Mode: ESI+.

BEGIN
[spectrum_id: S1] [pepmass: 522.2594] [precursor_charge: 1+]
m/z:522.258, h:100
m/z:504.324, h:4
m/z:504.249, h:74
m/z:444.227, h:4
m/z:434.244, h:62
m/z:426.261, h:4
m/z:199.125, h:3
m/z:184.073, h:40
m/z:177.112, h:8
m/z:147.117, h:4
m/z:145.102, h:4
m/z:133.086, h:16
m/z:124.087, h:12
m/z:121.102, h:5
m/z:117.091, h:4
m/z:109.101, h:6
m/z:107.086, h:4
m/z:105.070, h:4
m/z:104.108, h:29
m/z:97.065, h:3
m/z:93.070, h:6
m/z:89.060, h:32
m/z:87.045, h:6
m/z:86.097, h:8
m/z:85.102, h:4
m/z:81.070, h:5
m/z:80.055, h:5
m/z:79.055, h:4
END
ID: Ranked ion formulas (unconfirmed): C29H36N3O6+, score 0.71; C25H42NNaO7P+, score 0.29. If right, neutral C29H35N3O6, [M+H]+. Under C29H36N3O6+: fragments: 504.249 C29H34N3O5+, 434.244 C26H32N3O3+, 147.117 C11H15+, 145.102 C11H13+, 124.087 C6H10N3+, 121.102 C9H13+, 117.091 C6H13O2+, 109.101 C8H13+, 107.086 C8H11+, 105.070 C8H9+, 104.108 C5H14NO+, 97.065 C6H9O+, 93.070 C7H9+, 87.045 C4H7O2+, 86.097 C5H12N+, 85.102 C6H13+, 81.070 C6H9+, 79.055 C6H7+. Mass differences fit H2O to 504.249. Retention time: 623 s.

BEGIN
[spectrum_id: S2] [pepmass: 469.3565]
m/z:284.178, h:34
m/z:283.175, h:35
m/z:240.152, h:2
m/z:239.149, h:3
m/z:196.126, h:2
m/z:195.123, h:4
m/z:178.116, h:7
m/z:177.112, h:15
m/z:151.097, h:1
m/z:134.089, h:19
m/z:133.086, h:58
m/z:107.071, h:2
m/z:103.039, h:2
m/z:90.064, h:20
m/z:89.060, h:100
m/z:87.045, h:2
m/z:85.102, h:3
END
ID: C23H50NO8+; most likely C23H46O8 as [M+NH4]+. No structure assigned. What was isolated is the M+1 isotope of that ion. Retention time: 635 s.

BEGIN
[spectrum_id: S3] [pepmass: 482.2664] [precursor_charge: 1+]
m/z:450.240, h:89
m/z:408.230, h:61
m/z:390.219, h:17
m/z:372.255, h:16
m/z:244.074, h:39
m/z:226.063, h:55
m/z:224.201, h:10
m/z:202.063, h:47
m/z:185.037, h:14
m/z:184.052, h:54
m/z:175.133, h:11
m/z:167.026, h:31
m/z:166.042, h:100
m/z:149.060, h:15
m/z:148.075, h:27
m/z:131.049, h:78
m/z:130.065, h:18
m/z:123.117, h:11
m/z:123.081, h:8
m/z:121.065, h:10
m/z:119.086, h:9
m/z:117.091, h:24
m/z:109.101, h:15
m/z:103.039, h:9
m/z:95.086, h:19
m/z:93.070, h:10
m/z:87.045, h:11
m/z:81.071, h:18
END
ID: Tentatively Malyngamide D acetate, CCCCCCCC(CC=CCCC(=O)NCC(=CCl)C1=CCCC(OC(C)=O)C1=O)OC or a related isomer (C26H40ClNO5, [M+H]+). Retention time: 640 s.
Structure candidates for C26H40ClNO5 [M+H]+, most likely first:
  Malyngamide D acetate, CCCCCCCC(CC=CCCC(=O)NCC(=CCl)C1=CCCC(OC(C)=O)C1=O)OC 0.36
  not listed 0.64
Assigned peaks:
  450.240 = C25H37ClNO4+
  408.230 = C23H35ClNO3+
  372.255 = C23H34NO3+
  244.074 = C11H15ClNO3+
  226.063 = C11H13ClNO2+
  224.201 = C14H26NO+
  202.063 = C9H13ClNO2+
  185.037 = C9H10ClO2+
  184.052 = C9H11ClNO+
  175.133 = C9H19O3+
  167.026 = C9H8ClO+
  166.042 = C9H9ClN+
  149.060 = C9H9O2+
  148.075 = C9H10NO+
  131.049 = C9H7O+
  130.065 = C9H8N+
  123.117 = C9H15+
  123.081 = C8H11O+
  121.065 = C8H9O+
  119.086 = C9H11+
  117.091 = C6H13O2+
  109.101 = C8H13+
  103.039 = C4H7O3+
  95.086 = C7H11+
  93.070 = C7H9+
  87.045 = C4H7O2+
  81.071 = C6H9+

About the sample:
Source given for the study: environmental samples
Mass spectrometer: Q Exactive
Study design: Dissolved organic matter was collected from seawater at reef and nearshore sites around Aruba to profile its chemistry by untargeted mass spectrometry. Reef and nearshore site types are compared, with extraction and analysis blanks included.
This injection: material: seawater dissolved organic matter; setting: nearshore; method: C18 reverse phase, Q Exactive; depth (m): 10; extract: solid phase extraction (PPL), methanol elution
Data set: DOM samples from Aruba 2019
